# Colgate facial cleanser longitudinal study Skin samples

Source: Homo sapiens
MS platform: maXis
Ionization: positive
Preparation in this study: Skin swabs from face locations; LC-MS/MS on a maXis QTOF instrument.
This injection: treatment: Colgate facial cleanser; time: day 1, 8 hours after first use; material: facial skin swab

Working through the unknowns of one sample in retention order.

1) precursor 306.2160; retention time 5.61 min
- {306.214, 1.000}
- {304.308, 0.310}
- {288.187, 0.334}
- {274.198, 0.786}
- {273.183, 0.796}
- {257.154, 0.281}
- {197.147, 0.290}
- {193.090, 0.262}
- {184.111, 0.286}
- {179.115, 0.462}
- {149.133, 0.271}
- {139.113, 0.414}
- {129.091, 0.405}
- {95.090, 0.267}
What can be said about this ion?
Fragments with one fitting formula: 149.133 C11H17+, 139.113 C9H15O+.

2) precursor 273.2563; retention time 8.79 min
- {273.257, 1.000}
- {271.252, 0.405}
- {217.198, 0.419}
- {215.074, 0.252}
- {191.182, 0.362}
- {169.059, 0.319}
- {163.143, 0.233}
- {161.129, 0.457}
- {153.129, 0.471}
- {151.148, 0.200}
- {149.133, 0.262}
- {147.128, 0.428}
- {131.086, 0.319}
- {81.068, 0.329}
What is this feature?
Composition C20H33+; not identified further. A better scan would help confirm this. Much of the strong signal is not assigned to this ion.

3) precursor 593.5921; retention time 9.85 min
- {593.600, 0.730} [C38H77N2O2+ (precursor)]
- {577.485, 0.061}
- {336.294, 0.063}
- {328.343, 0.103}
- {327.338, 0.136} [C20H43N2O+]
- {311.316, 0.177}
- {310.309, 1.000} [C20H40NO+]
- {309.327, 0.498} [C20H41N2+]
- {308.288, 0.078}
- {282.290, 0.061}
- {199.170, 0.059} [C12H23O2+]
- {192.177, 0.068}
- {175.132, 0.090}
- {125.082, 0.061}
What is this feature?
Best ion formula, uncertain: C38H77N2O2+. A better scan would help confirm this.
Candidates for C38H76N2O2 [M+H]+, with the chance of each: CCCCCCCCCCCCCCCCCC(=O)NCCNC(=O)CCCCCCCCCCCCCCCCC, p=24%; CC(C)CCCCCCCCCCCCCCC(=O)NCCNC(=O)CCCCCCCCCCCCCCC(C)C, p=5%; not listed, p=71%
